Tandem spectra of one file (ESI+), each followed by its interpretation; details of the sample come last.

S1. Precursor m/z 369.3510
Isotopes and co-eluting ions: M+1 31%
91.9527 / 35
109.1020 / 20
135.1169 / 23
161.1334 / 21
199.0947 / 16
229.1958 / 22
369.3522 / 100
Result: Tentative composition C27H45+. The call may need more than this one scan. Confidence 0.82. RT = 1939 s CE 27.5.
Peaks: 109.1020 = C8H13+ | 135.1169 = C10H15+ | 161.1334 = C12H17+ | 229.1958 = C17H25+ | 369.3522 = precursor
Possible structures for C27H44 [M+H]+ (probability): CC(C)CCCC(C)C1CCC2C3=C(CCC21C)C1(C)CCCCC1=CC3 0.18 | something else 0.82

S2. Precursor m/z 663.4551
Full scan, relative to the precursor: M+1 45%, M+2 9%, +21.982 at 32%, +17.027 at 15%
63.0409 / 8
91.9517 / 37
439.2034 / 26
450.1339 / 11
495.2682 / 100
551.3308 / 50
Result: Likely Tris(2,4-di-tert-butylphenyl)phosphate, CC(C)(C)c1ccc(OP(=O)(Oc2ccc(C(C)(C)C)cc2C(C)(C)C)Oc2ccc(C(C)(C)C)cc2C(C)(C)C)c(C(C)(C)C)c1 (C42H63O4P, [M+H]+). Confidence 0.76. RT = 1891 s CE 27.5.
Peaks: 439.2034 = C26H32O4P+ | 495.2682 = C30H40O4P+ | 551.3308 = C34H48O4P+
Possible structures for C42H63O4P [M+H]+ (probability): Tris(2,4-di-tert-butylphenyl)phosphate, CC(C)(C)c1ccc(OP(=O)(Oc2ccc(C(C)(C)C)cc2C(C)(C)C)Oc2ccc(C(C)(C)C)cc2C(C)(C)C)c(C(C)(C)C)c1 0.76 | tris(3,5-ditert-butylphenyl) phosphate, CC(C)(C)c1cc(OP(=O)(Oc2cc(C(C)(C)C)cc(C(C)(C)C)c2)Oc2cc(C(C)(C)C)cc(C(C)(C)C)c2)cc(C(C)(C)C)c1 0.04 | something else 0.20

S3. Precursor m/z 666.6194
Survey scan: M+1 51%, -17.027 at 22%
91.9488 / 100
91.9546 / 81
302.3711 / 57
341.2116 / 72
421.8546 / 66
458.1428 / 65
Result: Tentative composition C45H80NO2+. A better scan would help confirm this. Some main peaks are unassigned, so the spectrum may be mixed. RT = 1465 s CE 27.5.

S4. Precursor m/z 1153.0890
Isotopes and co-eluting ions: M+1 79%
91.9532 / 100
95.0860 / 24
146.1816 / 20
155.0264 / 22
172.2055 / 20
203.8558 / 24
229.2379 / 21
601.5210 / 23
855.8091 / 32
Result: Fragments with one fitting formula: 172.2055 C11H26N+, 95.0860 C7H11+. RT = 1408 s CE 27.5.

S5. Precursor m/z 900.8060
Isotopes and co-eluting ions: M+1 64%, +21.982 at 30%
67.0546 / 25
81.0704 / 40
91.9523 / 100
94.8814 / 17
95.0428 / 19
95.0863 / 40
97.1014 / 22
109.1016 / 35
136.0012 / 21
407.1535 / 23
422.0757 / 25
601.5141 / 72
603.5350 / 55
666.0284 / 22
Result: Composition C57H106NO6+; not identified further. A better scan would help confirm this. RT = 1406 s CE 27.5.

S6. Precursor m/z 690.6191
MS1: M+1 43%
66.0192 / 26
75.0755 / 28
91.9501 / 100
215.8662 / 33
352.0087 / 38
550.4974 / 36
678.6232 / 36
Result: Tentative composition C47H80NO2+. Some main peaks are unassigned, so the spectrum may be mixed. RT = 1555 s CE 27.5.

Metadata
Organism or sample type: Mus musculus
MS platform: Thermo Q Exactive Orbitrap
Sample metadata: treatment: dimethyl fumarate; material: blood plasma; medium: high-fat diet; sample source: Plasma; diet: HFD; chromatography: Reversed phase; Thermo Acclaim C30 (150 x 2.1mm,3um)
Project: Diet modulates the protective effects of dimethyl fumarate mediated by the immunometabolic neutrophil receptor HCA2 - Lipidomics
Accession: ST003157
